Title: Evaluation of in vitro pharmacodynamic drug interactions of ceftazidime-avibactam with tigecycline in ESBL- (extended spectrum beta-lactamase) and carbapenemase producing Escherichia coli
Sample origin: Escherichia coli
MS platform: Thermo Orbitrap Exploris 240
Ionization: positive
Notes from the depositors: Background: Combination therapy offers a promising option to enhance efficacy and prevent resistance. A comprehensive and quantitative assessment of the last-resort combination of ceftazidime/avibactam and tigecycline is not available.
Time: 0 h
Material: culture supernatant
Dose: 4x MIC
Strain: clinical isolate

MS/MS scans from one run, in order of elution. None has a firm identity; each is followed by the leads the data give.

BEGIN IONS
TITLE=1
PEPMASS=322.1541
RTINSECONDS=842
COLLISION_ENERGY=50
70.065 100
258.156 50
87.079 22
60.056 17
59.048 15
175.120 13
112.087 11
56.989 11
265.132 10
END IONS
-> C11H24N5O4S+; most likely C11H23N5O4S as [M+H]+. No structure assigned. Likely class: Carboxylic acids and derivatives. Confidence 0.88.
Peak formulas, by exact mass: 258.156 = C10H20N5O3+ (CH4OS lost) | 175.120 = C6H15N4O2+ (C5H9NO2S lost) | 112.087 = C5H10N3+ | 70.065 = C4H8N+

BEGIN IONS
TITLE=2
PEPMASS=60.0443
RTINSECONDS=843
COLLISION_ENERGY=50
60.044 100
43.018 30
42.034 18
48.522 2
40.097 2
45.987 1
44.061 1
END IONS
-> The ion is C2H6NO+. May be an in-source fragment. Confidence 1.00.
Peak formulas, by exact mass: 60.044 = C2H6NO+ (precursor) | 43.018 = C2H3O+ (NH3 lost) | 42.034 = C2H4N+ (H2O lost)

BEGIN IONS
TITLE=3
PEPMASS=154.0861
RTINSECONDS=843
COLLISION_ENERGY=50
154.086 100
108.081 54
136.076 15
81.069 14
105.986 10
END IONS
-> C8H12NO2+; most likely C8H11NO2 as [M+H]+. No structure assigned. Confidence 0.87.
Peak formulas, by exact mass: 154.086 = C8H12NO2+ (precursor) | 136.076 = C8H10NO+ (H2O lost) | 108.081 = C7H10N+ (CH2O2 lost) | 81.069 = C6H9+ (C2H3NO2 lost)
Possible structures for C8H11NO2 [M+H]+ (probability): 4-cyanocyclohexane-1-carboxylic acid, N#CC1CCC(C(=O)O)CC1 0.15 | 2-cyanocyclohexane-1-carboxylic acid, N#CC1CCCCC1C(=O)O 0.03 | other 0.82

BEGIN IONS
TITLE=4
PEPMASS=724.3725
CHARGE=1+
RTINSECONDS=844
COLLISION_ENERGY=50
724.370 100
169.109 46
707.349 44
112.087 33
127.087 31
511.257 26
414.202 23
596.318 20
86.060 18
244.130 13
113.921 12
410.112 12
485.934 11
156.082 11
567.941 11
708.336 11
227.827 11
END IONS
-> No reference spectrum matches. No confident formula. Fragments with one fitting formula: 169.109 C7H13N4O+, 127.087 C6H11N2O+, 112.087 C5H10N3+, 86.060 C4H8NO+.

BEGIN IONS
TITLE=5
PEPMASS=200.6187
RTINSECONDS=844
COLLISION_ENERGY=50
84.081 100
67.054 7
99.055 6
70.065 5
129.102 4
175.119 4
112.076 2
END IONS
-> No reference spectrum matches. No confident formula.

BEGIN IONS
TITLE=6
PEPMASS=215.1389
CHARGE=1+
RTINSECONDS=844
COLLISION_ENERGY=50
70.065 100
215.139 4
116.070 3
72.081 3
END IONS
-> Likely H-Pro-Val-OH, CC(C)C(NC(=O)C1CCCN1)C(=O)O or a close isomer (C10H18N2O3, [M+H]+). Likely class: Carboxylic acids and derivatives. Confidence 0.78.
Peak formulas, by exact mass: 215.139 = C10H19N2O3+ (precursor) | 70.065 = C4H8N+ (C6H11NO3 lost)
Possible structures for C10H18N2O3 [M+H]+ (probability): H-Pro-Val-OH, CC(C)C(NC(=O)C1CCCN1)C(=O)O 0.78 | other 0.22

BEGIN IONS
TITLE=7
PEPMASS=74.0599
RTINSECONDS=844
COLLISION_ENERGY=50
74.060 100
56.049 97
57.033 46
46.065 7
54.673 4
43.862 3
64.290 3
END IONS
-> The ion is C3H8NO+. May be an in-source fragment. Confidence 1.00.
Peak formulas, by exact mass: 74.060 = C3H8NO+ (precursor) | 57.033 = C3H5O+ (NH3 lost) | 56.049 = C3H6N+ (H2O lost) | 46.065 = C2H8N+ (CO lost)

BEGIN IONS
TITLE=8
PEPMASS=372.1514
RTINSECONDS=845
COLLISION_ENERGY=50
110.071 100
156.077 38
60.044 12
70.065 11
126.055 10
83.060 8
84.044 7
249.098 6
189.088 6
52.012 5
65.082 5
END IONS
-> Tentatively NC(CO)C(=O)NC(CCC(=O)O)C(=O)NC(Cc1cnc[nH]1)C(=O)O or a related isomer (C14H21N5O7, [M+H]+). Confidence 0.52.
Peak formulas, by exact mass: 249.098 = C11H13N4O3+ (C3H9NO4 lost) | 189.088 = C7H13N2O4+ (C7H9N3O3 lost) | 156.077 = C6H10N3O2+ | 126.055 = C6H8NO2+ | 110.071 = C5H8N3+ | 84.044 = C4H6NO+ | 83.060 = C4H7N2+ | 70.065 = C4H8N+ | 60.044 = C2H6NO+
Possible structures for C14H21N5O7 [M+H]+ (probability): NC(CO)C(=O)NC(CCC(=O)O)C(=O)NC(Cc1cnc[nH]1)C(=O)O 0.25 | other 0.75

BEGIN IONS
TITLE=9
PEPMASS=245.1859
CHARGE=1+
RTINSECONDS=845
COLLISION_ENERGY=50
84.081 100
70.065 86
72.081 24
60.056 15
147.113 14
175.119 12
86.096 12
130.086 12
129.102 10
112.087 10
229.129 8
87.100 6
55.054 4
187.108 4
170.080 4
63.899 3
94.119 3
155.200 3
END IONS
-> Tentatively 6-amino-2-(hexanoylamino)hexanoic acid, CCCCCC(=O)NC(CCCCN)C(=O)O or a related isomer (C12H24N2O3, [M+H]+). Likely class: Carboxylic acids and derivatives. Confidence 0.57.
Peak formulas, by exact mass: 187.108 = C8H15N2O3+ (C4H10 lost) | 147.113 = C6H15N2O2+ (C6H10O lost) | 130.086 = C6H12NO2+ (C6H13NO lost) | 129.102 = C6H13N2O+ (C6H12O2 lost) | 86.096 = C5H12N+ (C7H13NO3 lost) | 84.081 = C5H10N+ (C7H15NO3 lost) | 72.081 = C4H10N+ (C8H15NO3 lost) | 70.065 = C4H8N+ (C8H17NO3 lost) | 55.054 = C4H7+ (C8H18N2O3 lost)
Possible structures for C12H24N2O3 [M+H]+ (probability): 6-amino-2-(hexanoylamino)hexanoic acid, CCCCCC(=O)NC(CCCCN)C(=O)O 0.07 | 2-amino-6-(hexanoylamino)hexanoic acid, CCCCCC(=O)NCCCCC(N)C(=O)O 0.03 | other 0.90

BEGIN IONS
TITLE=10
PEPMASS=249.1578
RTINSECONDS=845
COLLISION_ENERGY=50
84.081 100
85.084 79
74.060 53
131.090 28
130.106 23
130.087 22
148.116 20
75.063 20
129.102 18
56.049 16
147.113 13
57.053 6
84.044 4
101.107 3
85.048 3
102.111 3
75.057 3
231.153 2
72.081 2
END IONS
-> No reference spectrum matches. No confident formula. Fragments with one fitting formula: 147.113 C6H15N2O2+, 130.087 C6H12NO2+, 129.102 C6H13N2O+, 84.081 C5H10N+, 74.060 C3H8NO+, 56.049 C3H6N+. Commonly read as 84.081 (lysine or pipecolate immonium), though other structures fit. The spectrum may be mixed.

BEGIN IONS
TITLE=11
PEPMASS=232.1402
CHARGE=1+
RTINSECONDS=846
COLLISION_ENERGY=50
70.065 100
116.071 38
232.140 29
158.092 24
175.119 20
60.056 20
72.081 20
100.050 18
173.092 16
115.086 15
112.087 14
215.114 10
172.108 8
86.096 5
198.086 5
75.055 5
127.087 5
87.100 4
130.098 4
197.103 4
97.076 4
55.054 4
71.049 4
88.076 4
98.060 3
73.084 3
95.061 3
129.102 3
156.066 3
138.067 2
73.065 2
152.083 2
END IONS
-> Tentatively Gly-Arg, N=C(N)NCCCC(NC(=O)CN)C(=O)O or a related isomer (C8H17N5O3, [M+H]+). Likely class: Carboxylic acids and derivatives. Confidence 0.66.
Peak formulas, by exact mass: 232.140 = C8H18N5O3+ (precursor) | 215.114 = C8H15N4O3+ (NH3 lost) | 175.119 = C6H15N4O2+ (C2H3NO lost) | 173.092 = C7H13N2O3+ (CH5N3 lost) | 172.108 = C7H14N3O2+ (CH4N2O lost) | 158.092 = C6H12N3O2+ (C2H6N2O lost) | 127.087 = C6H11N2O+ (C2H7N3O2 lost) | 116.071 = C5H10NO2+ (C3H8N4O lost) | 115.086 = C5H11N2O+ (C3H7N3O2 lost) | 112.087 = C5H10N3+ (C3H8N2O3 lost) | 100.050 = C3H6N3O+ (C5H12N2O2 lost) | 86.096 = C5H12N+ (C3H6N4O3 lost) | 75.055 = C2H7N2O+ (C6H11N3O2 lost) | 72.081 = C4H10N+ (C4H8N4O3 lost) | 70.065 = C4H8N+ (C4H10N4O3 lost)
Possible structures for C8H17N5O3 [M+H]+ (probability): Gly-Arg, N=C(N)NCCCC(NC(=O)CN)C(=O)O 0.66 | Arginylglycine, N=C(N)NCCCC(N)C(=O)NCC(=O)O 0.03 | other 0.31

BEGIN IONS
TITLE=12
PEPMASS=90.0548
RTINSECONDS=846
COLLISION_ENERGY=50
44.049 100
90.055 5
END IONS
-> [M+H]+ of C3H7NO2; best candidate, uncertain: Alanine, CC(N)C(=O)O. Likely class: Carboxylic acids and derivatives. Confidence 0.51.
Peak formulas, by exact mass: 90.055 = C3H8NO2+ (precursor) | 44.049 = C2H6N+ (CH2O2 lost)
Possible structures for C3H7NO2 [M+H]+ (probability): Alanine, CC(N)C(=O)O 0.51 | Sarcosine, CNCC(=O)O 0.13 | other 0.36

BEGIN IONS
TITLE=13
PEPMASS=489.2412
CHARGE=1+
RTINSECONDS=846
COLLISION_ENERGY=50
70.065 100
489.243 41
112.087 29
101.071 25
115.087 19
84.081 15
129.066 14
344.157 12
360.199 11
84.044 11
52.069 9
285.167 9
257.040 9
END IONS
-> C18H33N8O8+; most likely C18H32N8O8 as [M+H]+. No structure assigned. Confidence 0.74.
Peak formulas, by exact mass: 489.243 = C18H33N8O8+ (precursor) | 360.199 = C13H26N7O5+ (C5H7NO3 lost) | 344.157 = C13H22N5O6+ (C5H11N3O2 lost) | 285.167 = C11H21N6O3+ | 257.040 = C9H9N2O7+ | 129.066 = C5H9N2O2+ | 115.087 = C5H11N2O+ | 112.087 = C5H10N3+ | 101.071 = C4H9N2O+ | 84.081 = C5H10N+ | 84.044 = C4H6NO+ | 70.065 = C4H8N+

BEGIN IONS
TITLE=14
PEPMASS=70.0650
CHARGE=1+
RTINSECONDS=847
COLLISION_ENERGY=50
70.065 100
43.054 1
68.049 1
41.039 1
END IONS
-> The ion is C4H8N+. Confidence 0.99.
Peak formulas, by exact mass: 70.065 = C4H8N+ (precursor) | 43.054 = C3H7+ (HCN lost) | 41.039 = C3H5+ (CH3N lost)

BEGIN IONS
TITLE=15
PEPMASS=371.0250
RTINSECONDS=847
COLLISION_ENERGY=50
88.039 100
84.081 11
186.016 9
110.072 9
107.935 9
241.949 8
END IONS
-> Likely O-phosphoserine, NC(COP(=O)(O)O)C(=O)O (C3H8NO6P, [2M+H]+). This ion alone may not settle the call. Confidence 0.79.
Peak formulas, by exact mass: 186.016 = C3H9NO6P+ (C3H8NO6P lost) | 88.039 = C3H6NO2+ | 84.081 = C5H10N+

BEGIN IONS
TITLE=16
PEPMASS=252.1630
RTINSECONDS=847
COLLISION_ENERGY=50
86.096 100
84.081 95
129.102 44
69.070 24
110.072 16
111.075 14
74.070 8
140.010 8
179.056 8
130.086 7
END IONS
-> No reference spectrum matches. No confident formula. Fragments with one fitting formula: 86.096 C5H12N+. Commonly read as 86.096 (leucine or isoleucine immonium), though other structures fit.
